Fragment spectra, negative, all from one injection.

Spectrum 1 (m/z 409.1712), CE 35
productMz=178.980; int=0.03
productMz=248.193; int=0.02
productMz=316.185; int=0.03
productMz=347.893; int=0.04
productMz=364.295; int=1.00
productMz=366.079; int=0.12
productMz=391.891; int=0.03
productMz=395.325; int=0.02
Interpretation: Best ion formula, uncertain: C17H29O11-. A better scan would help confirm this. Much of the strong signal is not assigned to this ion. Eluted at 1544 s.

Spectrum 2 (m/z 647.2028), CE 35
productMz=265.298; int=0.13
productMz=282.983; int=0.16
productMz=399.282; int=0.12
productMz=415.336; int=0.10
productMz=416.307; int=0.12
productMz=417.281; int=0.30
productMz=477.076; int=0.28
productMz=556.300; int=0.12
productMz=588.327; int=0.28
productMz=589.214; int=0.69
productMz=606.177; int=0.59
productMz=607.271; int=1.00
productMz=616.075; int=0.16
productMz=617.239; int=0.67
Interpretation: Best ion formula, uncertain: C24H39O20-. A better scan would help confirm this. Much of the strong signal is not assigned to this ion. Eluted at 1547 s.

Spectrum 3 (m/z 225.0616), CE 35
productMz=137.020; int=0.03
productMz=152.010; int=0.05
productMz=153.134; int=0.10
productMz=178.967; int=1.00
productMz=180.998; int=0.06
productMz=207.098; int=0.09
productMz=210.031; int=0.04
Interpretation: Best ion formula, uncertain: C7H13O8-. Much of the strong signal is not assigned to this ion. Eluted at 1550 s.

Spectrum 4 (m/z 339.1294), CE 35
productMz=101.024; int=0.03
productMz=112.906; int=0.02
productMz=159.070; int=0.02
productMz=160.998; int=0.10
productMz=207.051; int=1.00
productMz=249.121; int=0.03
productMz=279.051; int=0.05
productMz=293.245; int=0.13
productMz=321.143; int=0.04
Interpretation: Best ion formula, uncertain: C13H23O10-. Another ion of the same compound would help confirm this. Estimated probability 0.81. Eluted at 1551 s.
Annotated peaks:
207.051 C7H11O7-

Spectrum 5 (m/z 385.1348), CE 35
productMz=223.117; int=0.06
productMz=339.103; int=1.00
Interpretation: Best ion formula, uncertain: C14H25O12-. A better scan would help confirm this. Much of the strong signal is not assigned to this ion. Eluted at 1554 s.

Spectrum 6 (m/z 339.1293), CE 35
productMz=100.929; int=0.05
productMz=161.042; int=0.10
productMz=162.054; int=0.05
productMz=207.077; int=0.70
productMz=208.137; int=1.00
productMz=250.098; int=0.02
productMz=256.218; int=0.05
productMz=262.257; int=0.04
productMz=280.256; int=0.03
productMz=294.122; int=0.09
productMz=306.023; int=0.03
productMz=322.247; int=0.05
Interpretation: Best ion formula, uncertain: C13H23O10-. Another ion of the same compound would help confirm this. Much of the strong signal is not assigned to this ion. Eluted at 1565 s.

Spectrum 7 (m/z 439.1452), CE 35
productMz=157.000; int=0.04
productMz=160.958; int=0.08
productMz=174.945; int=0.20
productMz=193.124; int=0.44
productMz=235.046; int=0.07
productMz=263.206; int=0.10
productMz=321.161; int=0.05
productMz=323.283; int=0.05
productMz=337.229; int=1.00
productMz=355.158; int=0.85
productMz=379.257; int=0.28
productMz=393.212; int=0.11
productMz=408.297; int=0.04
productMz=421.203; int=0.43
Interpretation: Best ion formula, uncertain: C17H27O13-. A better scan would help confirm this. Much of the strong signal is not assigned to this ion. Eluted at 1567 s.

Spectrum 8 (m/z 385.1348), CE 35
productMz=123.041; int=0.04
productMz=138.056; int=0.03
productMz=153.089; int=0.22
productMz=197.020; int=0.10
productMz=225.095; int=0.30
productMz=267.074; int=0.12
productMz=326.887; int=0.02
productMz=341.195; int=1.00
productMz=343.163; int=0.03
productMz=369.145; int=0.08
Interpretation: Best ion formula, uncertain: C14H25O12-. A better scan would help confirm this. Much of the strong signal is not assigned to this ion. Eluted at 1570 s.

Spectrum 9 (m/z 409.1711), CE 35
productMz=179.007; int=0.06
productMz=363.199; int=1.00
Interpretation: Composition C17H29O11-; not identified further. A better scan would help confirm this. Much of the strong signal is not assigned to this ion. Eluted at 1572 s.

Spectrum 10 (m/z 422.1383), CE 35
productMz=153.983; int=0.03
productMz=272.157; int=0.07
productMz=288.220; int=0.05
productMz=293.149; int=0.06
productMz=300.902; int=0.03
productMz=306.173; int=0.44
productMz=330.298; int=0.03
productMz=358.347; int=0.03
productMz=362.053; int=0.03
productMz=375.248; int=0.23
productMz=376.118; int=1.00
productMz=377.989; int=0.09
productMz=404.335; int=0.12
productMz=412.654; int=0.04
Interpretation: Composition C17H25O12-; not identified further. The selected precursor is its M+1 isotope peak. Eluted at 1573 s.

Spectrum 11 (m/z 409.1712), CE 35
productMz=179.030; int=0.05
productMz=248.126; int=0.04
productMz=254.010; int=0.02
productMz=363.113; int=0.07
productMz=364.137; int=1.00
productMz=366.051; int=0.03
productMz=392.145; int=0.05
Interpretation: Composition C17H29O11-; not identified further. A better scan would help confirm this. Estimated probability 0.97. Eluted at 1576 s.
Annotated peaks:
364.137 C15H24O10-•

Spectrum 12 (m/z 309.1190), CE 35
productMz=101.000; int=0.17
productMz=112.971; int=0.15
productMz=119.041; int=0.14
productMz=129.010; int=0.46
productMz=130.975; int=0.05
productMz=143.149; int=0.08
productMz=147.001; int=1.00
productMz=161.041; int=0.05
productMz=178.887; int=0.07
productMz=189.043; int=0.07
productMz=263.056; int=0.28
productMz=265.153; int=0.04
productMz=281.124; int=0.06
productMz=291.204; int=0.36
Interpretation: Best ion formula, uncertain: C12H21O9-. A better scan would help confirm this. Much of the strong signal is not assigned to this ion. Eluted at 1577 s.

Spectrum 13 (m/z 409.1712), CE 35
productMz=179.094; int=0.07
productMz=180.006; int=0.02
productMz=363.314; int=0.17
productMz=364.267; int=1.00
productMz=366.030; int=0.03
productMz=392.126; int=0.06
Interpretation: Composition C17H29O11-; not identified further. A better scan would help confirm this. Much of the strong signal is not assigned to this ion. Eluted at 1578 s.

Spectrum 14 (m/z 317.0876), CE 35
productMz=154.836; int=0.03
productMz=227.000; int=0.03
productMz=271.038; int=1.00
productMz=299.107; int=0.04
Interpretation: Best ion formula, uncertain: C13H17O9-. Much of the strong signal is not assigned to this ion. Eluted at 1580 s.

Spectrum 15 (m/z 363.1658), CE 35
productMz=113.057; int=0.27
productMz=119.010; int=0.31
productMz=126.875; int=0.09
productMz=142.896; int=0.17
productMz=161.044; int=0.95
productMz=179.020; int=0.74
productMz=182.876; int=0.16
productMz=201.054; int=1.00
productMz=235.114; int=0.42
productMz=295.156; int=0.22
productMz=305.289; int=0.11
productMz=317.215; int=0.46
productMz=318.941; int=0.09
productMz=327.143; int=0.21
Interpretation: Best ion formula, uncertain: C16H27O9-. Another ion of the same compound would help confirm this. Much of the strong signal is not assigned to this ion. Eluted at 1581 s.

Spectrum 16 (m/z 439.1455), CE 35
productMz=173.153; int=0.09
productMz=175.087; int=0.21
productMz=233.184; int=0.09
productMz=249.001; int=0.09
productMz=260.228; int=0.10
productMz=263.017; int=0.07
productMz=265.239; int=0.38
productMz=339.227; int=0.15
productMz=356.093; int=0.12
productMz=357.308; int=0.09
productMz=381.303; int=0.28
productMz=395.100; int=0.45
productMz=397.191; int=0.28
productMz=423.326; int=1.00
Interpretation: Best ion formula, uncertain: C17H27O13-. A better scan would help confirm this. Much of the strong signal is not assigned to this ion. Eluted at 1581 s.

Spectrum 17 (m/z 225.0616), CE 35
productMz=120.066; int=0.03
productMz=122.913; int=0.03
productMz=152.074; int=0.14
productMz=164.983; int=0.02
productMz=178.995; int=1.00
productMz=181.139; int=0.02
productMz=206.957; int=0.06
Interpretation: Best ion formula, uncertain: C7H13O8-. A better scan would help confirm this. Much of the strong signal is not assigned to this ion. Eluted at 1584 s.

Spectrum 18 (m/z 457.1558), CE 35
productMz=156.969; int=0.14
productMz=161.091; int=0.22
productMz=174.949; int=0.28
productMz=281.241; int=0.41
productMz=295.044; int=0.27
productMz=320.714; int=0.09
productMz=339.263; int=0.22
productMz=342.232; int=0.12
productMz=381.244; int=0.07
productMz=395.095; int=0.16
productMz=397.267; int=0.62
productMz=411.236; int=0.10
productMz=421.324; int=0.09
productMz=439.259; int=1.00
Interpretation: Best ion formula, uncertain: C17H29O14-. A better scan would help confirm this. Much of the strong signal is not assigned to this ion. Eluted at 1602 s.

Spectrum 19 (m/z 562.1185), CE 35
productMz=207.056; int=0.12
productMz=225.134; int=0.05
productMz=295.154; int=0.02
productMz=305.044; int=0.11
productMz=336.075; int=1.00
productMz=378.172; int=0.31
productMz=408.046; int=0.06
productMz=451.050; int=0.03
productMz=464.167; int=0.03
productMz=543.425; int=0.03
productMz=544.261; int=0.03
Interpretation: Formula candidates: C17H28N3O16S- (78% of fragment height). Eluted at 1604 s.

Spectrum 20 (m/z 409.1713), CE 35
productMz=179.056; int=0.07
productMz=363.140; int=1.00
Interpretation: Best ion formula, uncertain: C17H29O11-. A better scan would help confirm this. Much of the strong signal is not assigned to this ion. Eluted at 1605 s.

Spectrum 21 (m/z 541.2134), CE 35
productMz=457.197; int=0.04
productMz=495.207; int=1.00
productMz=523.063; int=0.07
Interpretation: Best ion formula, uncertain: C22H37O15-. Estimated probability 0.79. Eluted at 1609 s.
Annotated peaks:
495.207 C21H35O13-

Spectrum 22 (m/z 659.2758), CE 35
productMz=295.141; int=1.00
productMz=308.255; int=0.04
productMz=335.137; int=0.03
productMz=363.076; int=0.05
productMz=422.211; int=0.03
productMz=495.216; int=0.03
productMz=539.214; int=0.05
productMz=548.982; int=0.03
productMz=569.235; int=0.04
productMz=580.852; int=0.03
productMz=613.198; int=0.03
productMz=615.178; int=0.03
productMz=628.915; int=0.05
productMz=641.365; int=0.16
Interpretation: Formula candidates: C40H39N2O7- (54% of fragment height). Eluted at 1611 s.

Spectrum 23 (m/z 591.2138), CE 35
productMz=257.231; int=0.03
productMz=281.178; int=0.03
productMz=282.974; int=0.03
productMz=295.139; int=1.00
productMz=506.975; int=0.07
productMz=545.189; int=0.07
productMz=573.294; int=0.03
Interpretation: Formula candidates: C24H39N4O9S2- (67% of fragment height). Eluted at 1612 s.

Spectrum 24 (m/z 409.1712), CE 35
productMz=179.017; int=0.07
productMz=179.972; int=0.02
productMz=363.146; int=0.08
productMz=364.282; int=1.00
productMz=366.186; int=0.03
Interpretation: Best ion formula, uncertain: C17H29O11-. A better scan would help confirm this. Much of the strong signal is not assigned to this ion. Eluted at 1614 s.

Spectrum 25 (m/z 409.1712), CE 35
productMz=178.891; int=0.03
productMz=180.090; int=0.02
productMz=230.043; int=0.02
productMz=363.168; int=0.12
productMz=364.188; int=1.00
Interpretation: Best ion formula, uncertain: C17H29O11-. A better scan would help confirm this. Much of the strong signal is not assigned to this ion. Eluted at 1617 s.

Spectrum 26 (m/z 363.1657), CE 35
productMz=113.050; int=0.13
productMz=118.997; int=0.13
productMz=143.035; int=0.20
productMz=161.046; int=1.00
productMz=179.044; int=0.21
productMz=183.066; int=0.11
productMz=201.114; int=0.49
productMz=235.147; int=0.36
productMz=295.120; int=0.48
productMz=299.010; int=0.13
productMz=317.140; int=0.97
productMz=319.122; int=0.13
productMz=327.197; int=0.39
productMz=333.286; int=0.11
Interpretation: Best ion formula, uncertain: C16H27O9-. Much of the strong signal is not assigned to this ion. Eluted at 1620 s.

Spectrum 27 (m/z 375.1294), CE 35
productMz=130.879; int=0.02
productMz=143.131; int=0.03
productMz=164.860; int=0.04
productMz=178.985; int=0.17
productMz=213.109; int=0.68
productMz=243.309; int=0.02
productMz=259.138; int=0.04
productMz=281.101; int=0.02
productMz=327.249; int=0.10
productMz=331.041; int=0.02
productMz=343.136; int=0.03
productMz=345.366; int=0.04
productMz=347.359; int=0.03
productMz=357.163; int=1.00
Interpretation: Best ion formula, uncertain: C16H23O10-. Much of the strong signal is not assigned to this ion. Eluted at 1627 s.

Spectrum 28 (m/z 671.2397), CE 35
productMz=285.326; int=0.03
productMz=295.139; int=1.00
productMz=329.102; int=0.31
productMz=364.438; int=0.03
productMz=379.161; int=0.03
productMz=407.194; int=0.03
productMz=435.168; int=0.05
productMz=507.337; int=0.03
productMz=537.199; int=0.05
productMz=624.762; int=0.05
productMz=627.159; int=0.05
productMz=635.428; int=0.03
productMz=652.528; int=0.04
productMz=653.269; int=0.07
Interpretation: Formula candidates: C40H35N2O8- (54% of fragment height). Eluted at 1629 s.

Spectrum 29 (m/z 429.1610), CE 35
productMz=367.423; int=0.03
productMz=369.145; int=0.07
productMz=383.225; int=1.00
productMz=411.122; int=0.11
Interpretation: Best ion formula, uncertain: C16H29O13-. Another ion of the same compound would help confirm this. Much of the strong signal is not assigned to this ion. The spectrum may be mixed. Eluted at 1632 s.

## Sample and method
Listed for the study as a whole: Petroselinum crispum, blank sample
Instrument: LTQ-FT (Thermo Fisher Scientific)
Sample: organism: Petroselinum crispum; tissue: shoot; treatment: greenhouse grown; cultivar: Paramount
Data set: LC-MS analysis of parsley
Accession: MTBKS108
